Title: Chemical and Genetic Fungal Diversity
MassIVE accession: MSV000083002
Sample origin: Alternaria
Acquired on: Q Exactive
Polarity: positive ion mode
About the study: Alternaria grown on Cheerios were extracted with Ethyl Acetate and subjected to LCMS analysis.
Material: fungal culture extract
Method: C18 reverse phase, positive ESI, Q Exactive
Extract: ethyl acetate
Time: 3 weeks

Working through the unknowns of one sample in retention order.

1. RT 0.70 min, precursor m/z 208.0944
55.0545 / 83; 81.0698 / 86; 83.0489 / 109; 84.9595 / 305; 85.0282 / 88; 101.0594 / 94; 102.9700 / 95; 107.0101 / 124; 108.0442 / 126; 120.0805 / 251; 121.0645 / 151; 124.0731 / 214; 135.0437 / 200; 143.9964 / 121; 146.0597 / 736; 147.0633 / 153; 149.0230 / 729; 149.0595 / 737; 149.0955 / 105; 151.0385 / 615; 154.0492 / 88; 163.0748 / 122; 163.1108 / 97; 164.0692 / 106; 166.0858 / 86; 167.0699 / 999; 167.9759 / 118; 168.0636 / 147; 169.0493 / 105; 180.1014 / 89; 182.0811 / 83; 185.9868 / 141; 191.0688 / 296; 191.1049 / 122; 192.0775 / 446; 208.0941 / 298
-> Best ion formula, uncertain: C9H15NNaO3+. This ion alone may not settle the call.

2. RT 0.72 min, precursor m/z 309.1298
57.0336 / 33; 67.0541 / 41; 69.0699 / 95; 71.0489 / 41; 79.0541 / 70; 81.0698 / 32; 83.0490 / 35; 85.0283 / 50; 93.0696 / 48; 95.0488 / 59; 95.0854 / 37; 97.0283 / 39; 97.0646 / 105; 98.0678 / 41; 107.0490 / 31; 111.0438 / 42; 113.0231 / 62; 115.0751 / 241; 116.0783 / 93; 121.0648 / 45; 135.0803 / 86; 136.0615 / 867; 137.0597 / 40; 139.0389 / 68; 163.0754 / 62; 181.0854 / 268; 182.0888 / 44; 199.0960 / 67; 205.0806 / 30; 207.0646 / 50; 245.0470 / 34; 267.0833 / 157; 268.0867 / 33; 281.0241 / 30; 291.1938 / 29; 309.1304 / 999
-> Likely formula C12H16N6O4 ([M+H]+, ion C12H17N6O4+). A better scan would help confirm this. Confidence 0.70.
Candidates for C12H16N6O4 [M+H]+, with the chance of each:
NECA, CCNC(=O)C1OC(n2cnc3c(N)ncnc32)C(O)C1O (0.22)
none of these (0.78)
Peaks:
67.0541: C5H7+
69.0699: C5H9+
71.0489: C4H7O+
79.0541: C6H7+
83.0490: C5H7O+
85.0283: C4H5O2+
93.0696: C7H9+
95.0488: C6H7O+
95.0854: C7H11+
97.0283: C5H5O2+
97.0646: C6H9O+
111.0438: C6H7O2+
113.0231: C5H5O3+
115.0751: C6H11O2+
121.0648: C8H9O+
136.0615: C5H6N5+
137.0597: C8H9O2+
139.0389: C7H7O3+
267.0833: C9H11N6O4+
309.1304: C12H17N6O4+ precursor

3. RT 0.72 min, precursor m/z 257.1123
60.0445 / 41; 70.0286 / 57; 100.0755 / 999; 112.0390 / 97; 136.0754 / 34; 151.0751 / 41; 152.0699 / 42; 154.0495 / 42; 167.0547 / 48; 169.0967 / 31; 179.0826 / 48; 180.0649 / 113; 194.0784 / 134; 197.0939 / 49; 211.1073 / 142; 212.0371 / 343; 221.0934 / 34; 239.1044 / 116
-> Best ion formula, uncertain: C11H17N2O5+. Confidence 0.64.
Peaks:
60.0445: C2H6NO+
70.0286: C3H4NO+
100.0755: C5H10NO+
112.0390: C5H6NO2+
151.0751: C9H11O2+
152.0699: C8H10NO2+
154.0495: C7H8NO3+
180.0649: C9H10NO3+
211.1073: C10H15N2O3+

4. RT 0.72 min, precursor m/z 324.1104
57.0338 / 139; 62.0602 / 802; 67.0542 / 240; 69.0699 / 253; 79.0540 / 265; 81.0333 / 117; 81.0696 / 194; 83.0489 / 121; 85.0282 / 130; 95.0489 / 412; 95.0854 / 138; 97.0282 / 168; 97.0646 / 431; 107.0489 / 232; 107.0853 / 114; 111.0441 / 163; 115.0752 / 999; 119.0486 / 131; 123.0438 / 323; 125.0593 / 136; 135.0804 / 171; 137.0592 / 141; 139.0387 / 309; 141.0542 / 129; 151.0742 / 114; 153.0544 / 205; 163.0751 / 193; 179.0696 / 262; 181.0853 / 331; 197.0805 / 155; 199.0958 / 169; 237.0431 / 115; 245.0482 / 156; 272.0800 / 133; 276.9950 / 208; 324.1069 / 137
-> Formula candidates: C12H22NO7S+ (96% of fragment height). Assuming C12H22NO7S+: peaks explained: 272.0800 C8H18NO7S+, 245.0482 C10H13O5S+, 237.0431 C8H13O6S+, 199.0958 C10H15O4+, 197.0805 C10H13O4+, 181.0853 C10H13O3+, 179.0696 C10H11O3+, 163.0751 C10H11O2+, 153.0544 C8H9O3+, 151.0742 C9H11O2+, 141.0542 C7H9O3+, 139.0387 C7H7O3+, 137.0592 C8H9O2+, 135.0804 C9H11O+, 125.0593 C7H9O2+, 123.0438 C7H7O2+, 119.0486 C8H7O+, 115.0752 C6H11O2+, 111.0441 C6H7O2+, 107.0853 C8H11+, 107.0489 C7H7O+, 97.0646 C6H9O+, 97.0282 C5H5O2+, 95.0854 C7H11+, 95.0489 C6H7O+, 85.0282 C4H5O2+, 83.0489 C5H7O+, 81.0696 C6H9+, 81.0333 C5H5O+, 79.0540 C6H7+, 69.0699 C5H9+, 67.0542 C5H7+, 62.0602 C2H8NO+, 57.0338 C3H5O+.

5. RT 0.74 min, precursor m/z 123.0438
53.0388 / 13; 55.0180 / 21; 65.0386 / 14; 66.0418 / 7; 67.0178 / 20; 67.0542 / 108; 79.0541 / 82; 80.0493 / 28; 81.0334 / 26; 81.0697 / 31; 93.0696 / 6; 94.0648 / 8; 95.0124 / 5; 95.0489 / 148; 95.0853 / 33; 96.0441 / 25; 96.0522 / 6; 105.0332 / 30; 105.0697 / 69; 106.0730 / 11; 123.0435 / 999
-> Best ion formula, uncertain: C7H7O2+. Confidence 0.77.
Peaks:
53.0388: C4H5+
55.0180: C3H3O+
65.0386: C5H5+
67.0178: C4H3O+
67.0542: C5H7+
79.0541: C6H7+
81.0334: C5H5O+
95.0489: C6H7O+
105.0332: C7H5O+
123.0435: C7H7O2+ precursor

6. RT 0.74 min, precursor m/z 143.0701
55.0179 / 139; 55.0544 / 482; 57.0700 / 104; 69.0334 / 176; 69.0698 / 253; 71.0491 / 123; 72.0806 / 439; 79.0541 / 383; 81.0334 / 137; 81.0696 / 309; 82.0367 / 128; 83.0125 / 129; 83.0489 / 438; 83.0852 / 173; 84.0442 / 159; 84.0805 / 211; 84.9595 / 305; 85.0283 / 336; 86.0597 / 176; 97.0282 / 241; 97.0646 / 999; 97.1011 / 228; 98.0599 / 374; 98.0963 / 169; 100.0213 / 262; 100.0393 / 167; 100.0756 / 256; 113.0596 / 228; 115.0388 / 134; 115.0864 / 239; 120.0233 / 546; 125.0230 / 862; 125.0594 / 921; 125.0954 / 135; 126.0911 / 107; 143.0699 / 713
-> Mass differences fit H2O to 125.0594, CH2O2 to 97.0646, C2H4O2 to 83.0489, CH2O2 + H2O to 79.0541. Fragments with one fitting formula: 125.0594 C7H9O2+, 115.0388 C5H7O3+, 113.0596 C6H9O2+, 100.0393 C4H6NO2+, 98.0599 C5H8NO+, 97.0646 C6H9O+, 97.0282 C5H5O2+, 86.0597 C4H8NO+, 85.0283 C4H5O2+, 84.0442 C4H6NO+, 83.0852 C6H11+, 83.0489 C5H7O+, 83.0125 C4H3O2+, 81.0696 C6H9+, 81.0334 C5H5O+, 79.0541 C6H7+, 71.0491 C4H7O+, 69.0698 C5H9+, 69.0334 C4H5O+, 57.0700 C4H9+, 55.0544 C4H7+, 55.0179 C3H3O+.

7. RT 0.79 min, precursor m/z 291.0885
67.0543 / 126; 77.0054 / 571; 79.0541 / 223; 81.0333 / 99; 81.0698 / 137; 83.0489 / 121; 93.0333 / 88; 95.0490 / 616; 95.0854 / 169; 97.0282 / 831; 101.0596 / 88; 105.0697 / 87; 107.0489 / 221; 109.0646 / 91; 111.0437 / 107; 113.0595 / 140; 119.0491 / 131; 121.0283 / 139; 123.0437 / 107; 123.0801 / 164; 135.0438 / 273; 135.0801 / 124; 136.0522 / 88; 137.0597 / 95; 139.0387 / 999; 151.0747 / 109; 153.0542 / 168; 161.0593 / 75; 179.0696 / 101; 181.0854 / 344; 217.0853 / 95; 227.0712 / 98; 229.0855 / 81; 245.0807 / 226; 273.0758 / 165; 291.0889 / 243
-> Likely formula C12H18O6S ([M+H]+, ion C12H19O6S+). Confidence 0.75.
Peaks:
67.0543: C5H7+
77.0054: C2H5OS+
79.0541: C6H7+
81.0333: C5H5O+
81.0698: C6H9+
83.0489: C5H7O+
93.0333: C6H5O+
95.0490: C6H7O+
95.0854: C7H11+
97.0282: C5H5O2+
101.0596: C5H9O2+
105.0697: C8H9+
107.0489: C7H7O+
109.0646: C7H9O+
111.0437: C6H7O2+
113.0595: C6H9O2+
119.0491: C8H7O+
121.0283: C7H5O2+
123.0437: C7H7O2+
123.0801: C8H11O+
135.0438: C8H7O2+
135.0801: C9H11O+
137.0597: C8H9O2+
139.0387: C7H7O3+
151.0747: C9H11O2+
153.0542: C8H9O3+
161.0593: C10H9O2+
179.0696: C10H11O3+
181.0854: C10H13O3+
291.0889: C12H19O6S+ precursor

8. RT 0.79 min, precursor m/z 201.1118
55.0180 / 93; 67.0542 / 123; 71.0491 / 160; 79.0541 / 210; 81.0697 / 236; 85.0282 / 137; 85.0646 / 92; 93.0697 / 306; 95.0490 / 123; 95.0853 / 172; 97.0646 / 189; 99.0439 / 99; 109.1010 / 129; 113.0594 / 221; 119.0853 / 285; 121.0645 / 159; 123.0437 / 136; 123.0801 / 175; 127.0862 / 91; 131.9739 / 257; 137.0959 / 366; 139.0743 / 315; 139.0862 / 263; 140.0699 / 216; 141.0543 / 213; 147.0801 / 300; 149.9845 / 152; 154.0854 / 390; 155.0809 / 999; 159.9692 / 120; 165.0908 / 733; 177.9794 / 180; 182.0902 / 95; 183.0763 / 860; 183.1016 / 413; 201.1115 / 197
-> Likely formula C10H16O4 ([M+H]+, ion C10H17O4+). Confidence 0.85.
Peaks:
55.0180: C3H3O+
67.0542: C5H7+
71.0491: C4H7O+
79.0541: C6H7+
81.0697: C6H9+
85.0282: C4H5O2+
85.0646: C5H9O+
93.0697: C7H9+
95.0490: C6H7O+
95.0853: C7H11+
97.0646: C6H9O+
99.0439: C5H7O2+
109.1010: C8H13+
113.0594: C6H9O2+
119.0853: C9H11+
121.0645: C8H9O+
123.0437: C7H7O2+
123.0801: C8H11O+
137.0959: C9H13O+
139.0743: C8H11O2+
141.0543: C7H9O3+
147.0801: C10H11O+
165.0908: C10H13O2+
183.1016: C10H15O3+
201.1115: C10H17O4+ precursor

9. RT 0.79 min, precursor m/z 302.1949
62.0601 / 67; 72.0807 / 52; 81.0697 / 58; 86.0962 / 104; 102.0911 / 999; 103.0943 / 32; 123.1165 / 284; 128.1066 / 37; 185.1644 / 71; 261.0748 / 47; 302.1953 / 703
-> Best ion formula, uncertain: C15H28NO5+. Confidence 0.74.
Candidates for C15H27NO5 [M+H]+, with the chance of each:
CC1(C)CC(OC(=O)CCC(=O)O)CC(C)(C)N1CCO (0.18)
CCON1C(C)(C)CC(OC(=O)CCC(=O)O)CC1(C)C (0.05)
none of these (0.77)
Peaks:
62.0601: C2H8NO+
72.0807: C4H10N+
81.0697: C6H9+
86.0962: C5H12N+
102.0911: C5H12NO+
123.1165: C9H15+
302.1953: C15H28NO5+ precursor

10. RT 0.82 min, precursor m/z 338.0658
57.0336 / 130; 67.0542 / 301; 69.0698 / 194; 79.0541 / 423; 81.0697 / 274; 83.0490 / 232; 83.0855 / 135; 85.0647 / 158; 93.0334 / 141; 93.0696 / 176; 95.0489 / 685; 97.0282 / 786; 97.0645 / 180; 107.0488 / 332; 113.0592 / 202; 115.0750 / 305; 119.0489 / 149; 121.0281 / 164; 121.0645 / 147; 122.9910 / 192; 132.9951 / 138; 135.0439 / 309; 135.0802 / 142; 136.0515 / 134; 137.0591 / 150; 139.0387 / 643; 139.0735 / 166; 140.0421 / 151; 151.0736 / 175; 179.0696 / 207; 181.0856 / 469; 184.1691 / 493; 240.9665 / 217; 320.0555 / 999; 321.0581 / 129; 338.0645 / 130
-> Likely formula C12H14Cl2N2O4 ([M+NH4]+, ion C12H18Cl2N3O4+). A better scan would help confirm this. Confidence 0.76.
Candidates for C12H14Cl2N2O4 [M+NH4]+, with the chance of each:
NC(=O)c1ccc(C(O)C(CO)NC(=O)C(Cl)Cl)cc1 (0.13)
O=CNc1ccc(C(O)C(CO)NC(=O)C(Cl)Cl)cc1 (in silico) (0.09)
none of these (0.78)
Peaks:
57.0336: C3H5O+
67.0542: C5H7+
69.0698: C5H9+
79.0541: C6H7+
81.0697: C6H9+
83.0490: C5H7O+
83.0855: C6H11+
85.0647: C5H9O+
93.0334: C6H5O+
93.0696: C7H9+
95.0489: C6H7O+
97.0282: C5H5O2+
97.0645: C6H9O+
107.0488: C7H7O+
113.0592: C6H9O2+
115.0750: C6H11O2+
119.0489: C8H7O+
121.0281: C7H5O2+
121.0645: C8H9O+
135.0439: C8H7O2+
135.0802: C9H11O+
136.0515: C5H11ClNO+
137.0591: C8H9O2+
139.0387: C7H7O3+
139.0735: C6H9N3O+•
151.0736: C7H9N3O+•
179.0696: C10H11O3+
181.0856: C10H13O3+
320.0555: C12H16Cl2N3O3+
338.0645: C12H18Cl2N3O4+ precursor

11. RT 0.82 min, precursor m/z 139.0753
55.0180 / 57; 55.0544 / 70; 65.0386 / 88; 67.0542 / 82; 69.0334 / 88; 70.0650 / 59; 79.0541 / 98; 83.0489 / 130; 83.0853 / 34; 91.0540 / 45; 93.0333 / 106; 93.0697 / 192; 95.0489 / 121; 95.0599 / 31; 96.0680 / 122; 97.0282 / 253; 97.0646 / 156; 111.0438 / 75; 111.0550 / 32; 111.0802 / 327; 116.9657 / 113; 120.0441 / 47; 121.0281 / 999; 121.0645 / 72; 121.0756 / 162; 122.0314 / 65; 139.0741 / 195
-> Ion formula C8H11O2+; adduct and structure open.

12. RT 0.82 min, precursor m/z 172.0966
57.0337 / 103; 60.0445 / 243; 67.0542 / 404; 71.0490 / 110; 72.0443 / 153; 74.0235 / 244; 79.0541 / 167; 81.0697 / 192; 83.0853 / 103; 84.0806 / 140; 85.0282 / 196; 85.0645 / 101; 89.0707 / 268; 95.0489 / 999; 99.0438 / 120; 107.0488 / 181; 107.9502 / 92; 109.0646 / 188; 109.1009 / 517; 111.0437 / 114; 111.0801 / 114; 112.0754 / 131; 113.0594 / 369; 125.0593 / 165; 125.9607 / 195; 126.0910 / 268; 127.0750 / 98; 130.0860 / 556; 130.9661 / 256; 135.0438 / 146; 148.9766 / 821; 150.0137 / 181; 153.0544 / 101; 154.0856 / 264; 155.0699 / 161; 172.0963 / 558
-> Best ion formula, uncertain: C8H14NO3+. Confidence 0.81.
Peaks:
57.0337: C3H5O+
60.0445: C2H6NO+
67.0542: C5H7+
71.0490: C4H7O+
72.0443: C3H6NO+
74.0235: C2H4NO2+
79.0541: C6H7+
81.0697: C6H9+
83.0853: C6H11+
84.0806: C5H10N+
85.0282: C4H5O2+
85.0645: C5H9O+
95.0489: C6H7O+
99.0438: C5H7O2+
107.0488: C7H7O+
109.0646: C7H9O+
111.0437: C6H7O2+
111.0801: C7H11O+
112.0754: C6H10NO+
113.0594: C6H9O2+
125.0593: C7H9O2+
126.0910: C7H12NO+
127.0750: C7H11O2+
130.0860: C6H12NO2+
154.0856: C8H12NO2+
155.0699: C8H11O3+
172.0963: C8H14NO3+ precursor

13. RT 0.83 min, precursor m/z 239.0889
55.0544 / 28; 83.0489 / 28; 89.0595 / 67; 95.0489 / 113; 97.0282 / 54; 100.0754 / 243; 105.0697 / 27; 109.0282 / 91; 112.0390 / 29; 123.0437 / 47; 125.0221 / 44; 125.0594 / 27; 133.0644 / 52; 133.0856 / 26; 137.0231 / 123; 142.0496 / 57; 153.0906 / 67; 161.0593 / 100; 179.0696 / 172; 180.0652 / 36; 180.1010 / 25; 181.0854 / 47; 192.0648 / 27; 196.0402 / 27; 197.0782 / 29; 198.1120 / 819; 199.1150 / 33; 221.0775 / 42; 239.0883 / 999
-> Ion formula C10H16NaO5+; adduct and structure open. This ion alone may not settle the call.

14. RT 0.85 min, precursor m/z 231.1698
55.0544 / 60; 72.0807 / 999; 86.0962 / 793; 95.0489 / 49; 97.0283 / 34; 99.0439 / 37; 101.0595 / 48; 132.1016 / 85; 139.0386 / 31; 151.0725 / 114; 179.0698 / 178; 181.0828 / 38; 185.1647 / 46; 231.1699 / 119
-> Likely formula C11H22N2O3 ([M+H]+, ion C11H23N2O3+). Likely class: Carboxylic acids and derivatives. Confidence 0.97.
Candidates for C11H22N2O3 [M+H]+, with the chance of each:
Valylleucine, CC(C)CC(NC(=O)C(N)C(C)C)C(=O)O (0.14)
ValylIsoleucine, CCC(C)C(NC(=O)C(N)C(C)C)C(=O)O (0.06)
none of these (0.80)
Peaks:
55.0544: C4H7+
72.0807: C4H10N+
86.0962: C5H12N+
95.0489: C6H7O+
101.0595: C5H9O2+
132.1016: C6H14NO2+
185.1647: C10H21N2O+
231.1699: C11H23N2O3+ precursor

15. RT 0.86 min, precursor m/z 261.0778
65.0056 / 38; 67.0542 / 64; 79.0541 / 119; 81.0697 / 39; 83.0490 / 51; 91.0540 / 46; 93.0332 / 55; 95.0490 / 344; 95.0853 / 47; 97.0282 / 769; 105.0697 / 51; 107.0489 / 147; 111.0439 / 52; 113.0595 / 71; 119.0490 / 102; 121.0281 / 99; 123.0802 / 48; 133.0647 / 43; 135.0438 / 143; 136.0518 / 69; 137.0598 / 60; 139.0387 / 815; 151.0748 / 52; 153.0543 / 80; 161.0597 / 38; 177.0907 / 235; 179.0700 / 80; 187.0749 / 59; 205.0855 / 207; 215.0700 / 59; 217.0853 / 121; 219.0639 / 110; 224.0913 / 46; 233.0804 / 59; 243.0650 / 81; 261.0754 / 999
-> Formula candidates: C11H17O5S+ (79% of fragment height). Top candidate: [M+H]+ of C11H16O5S. Assuming C11H17O5S+: main product ions: 179.0700 C10H11O3+, 177.0907 C11H13O2+, 161.0597 C10H9O2+, 153.0543 C8H9O3+, 151.0748 C9H11O2+, 139.0387 C7H7O3+, 137.0598 C8H9O2+, 135.0438 C8H7O2+, 133.0647 C9H9O+, 123.0802 C8H11O+, 121.0281 C7H5O2+, 119.0490 C8H7O+, 113.0595 C6H9O2+, 111.0439 C6H7O2+, 107.0489 C7H7O+, 105.0697 C8H9+, 97.0282 C5H5O2+, 95.0853 C7H11+, 95.0490 C6H7O+, 93.0332 C6H5O+, 91.0540 C7H7+, 83.0490 C5H7O+, 81.0697 C6H9+, 79.0541 C6H7+, 67.0542 C5H7+, 65.0056 CH5OS+.
